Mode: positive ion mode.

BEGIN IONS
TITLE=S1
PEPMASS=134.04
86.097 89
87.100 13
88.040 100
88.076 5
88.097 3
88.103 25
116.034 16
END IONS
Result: No confident match or formula. Retention 50 s.

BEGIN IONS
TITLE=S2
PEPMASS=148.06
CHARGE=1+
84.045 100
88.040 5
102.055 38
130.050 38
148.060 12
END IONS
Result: Low-mass fragments fit 130.050 C5H8NO3+, 102.055 C4H8NO2+, 88.040 C3H6NO2+, 84.045 C4H6NO+. Retention 39 s.

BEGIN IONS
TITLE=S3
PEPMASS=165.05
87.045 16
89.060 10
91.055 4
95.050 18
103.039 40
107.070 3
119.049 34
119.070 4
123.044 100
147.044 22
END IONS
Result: Low-mass fragments fit 87.045 C4H7O2+. Retention 47 s.

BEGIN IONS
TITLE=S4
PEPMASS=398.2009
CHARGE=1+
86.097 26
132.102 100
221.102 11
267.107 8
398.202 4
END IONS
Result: Low-mass fragments fit 132.102 C6H14NO2+, 86.097 C5H12N+. Retention 50 s.

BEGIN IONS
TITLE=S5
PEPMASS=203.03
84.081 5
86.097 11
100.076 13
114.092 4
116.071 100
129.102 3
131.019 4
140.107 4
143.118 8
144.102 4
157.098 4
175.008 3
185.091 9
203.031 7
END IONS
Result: Not annotated. Retention 37 s.

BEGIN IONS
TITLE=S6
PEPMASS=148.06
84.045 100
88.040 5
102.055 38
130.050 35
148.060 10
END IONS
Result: Low-mass fragments fit 130.050 C5H8NO3+, 102.055 C4H8NO2+, 88.040 C3H6NO2+, 84.045 C4H6NO+. Retention 46 s.

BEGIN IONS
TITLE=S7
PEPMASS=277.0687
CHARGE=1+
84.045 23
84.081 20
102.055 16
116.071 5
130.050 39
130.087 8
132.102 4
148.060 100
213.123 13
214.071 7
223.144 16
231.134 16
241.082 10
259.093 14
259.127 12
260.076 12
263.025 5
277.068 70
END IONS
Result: Low-mass fragments fit 130.087 C6H12NO2+, 130.050 C5H8NO3+, 102.055 C4H8NO2+, 84.081 C5H10N+, 84.045 C4H6NO+. Retention 41 s.

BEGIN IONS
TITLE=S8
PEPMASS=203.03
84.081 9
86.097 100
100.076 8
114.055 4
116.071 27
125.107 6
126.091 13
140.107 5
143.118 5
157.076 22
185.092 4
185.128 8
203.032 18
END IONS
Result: No confident match or formula. Retention 46 s.

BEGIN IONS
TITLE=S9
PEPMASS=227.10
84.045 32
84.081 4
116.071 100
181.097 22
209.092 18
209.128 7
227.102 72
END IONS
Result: Low-mass fragments fit 116.071 C5H10NO2+, 84.045 C4H6NO+. Retention 44 s.

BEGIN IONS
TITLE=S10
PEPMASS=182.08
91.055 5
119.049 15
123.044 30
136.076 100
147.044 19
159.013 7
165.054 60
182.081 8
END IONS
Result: Low-mass fragments fit 136.076 C8H10NO+, 123.044 C7H7O2+. Retention 37 s.

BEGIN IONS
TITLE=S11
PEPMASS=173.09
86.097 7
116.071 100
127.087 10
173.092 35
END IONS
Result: No annotation. Retention 34 s.

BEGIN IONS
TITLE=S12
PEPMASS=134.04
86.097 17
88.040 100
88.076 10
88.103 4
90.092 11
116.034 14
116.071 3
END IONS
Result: Unassigned. Retention 34 s.

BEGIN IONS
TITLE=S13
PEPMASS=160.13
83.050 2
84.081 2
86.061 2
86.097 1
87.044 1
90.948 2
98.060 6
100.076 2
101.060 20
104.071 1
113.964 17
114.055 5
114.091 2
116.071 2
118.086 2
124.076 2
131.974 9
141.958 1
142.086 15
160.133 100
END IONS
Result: Low-mass fragments fit 114.091 C6H12NO+. Retention 44 s.

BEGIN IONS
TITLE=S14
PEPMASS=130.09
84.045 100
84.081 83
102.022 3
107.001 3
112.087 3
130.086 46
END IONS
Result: Not annotated. Retention 39 s.

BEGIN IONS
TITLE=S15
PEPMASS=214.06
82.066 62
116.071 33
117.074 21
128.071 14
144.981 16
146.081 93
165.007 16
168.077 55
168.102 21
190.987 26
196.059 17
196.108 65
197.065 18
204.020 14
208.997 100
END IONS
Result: Low-mass fragments fit 82.066 C5H8N+. Retention 37 s.

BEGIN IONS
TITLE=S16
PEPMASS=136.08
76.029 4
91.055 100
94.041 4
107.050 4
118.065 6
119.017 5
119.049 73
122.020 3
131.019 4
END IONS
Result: No annotation. Retention 39 s.

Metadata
Organism: Homo sapiens
Acquired on: Q Exactive
This injection: method: Q Exactive; material: feces
Study: AMG SeedGrant
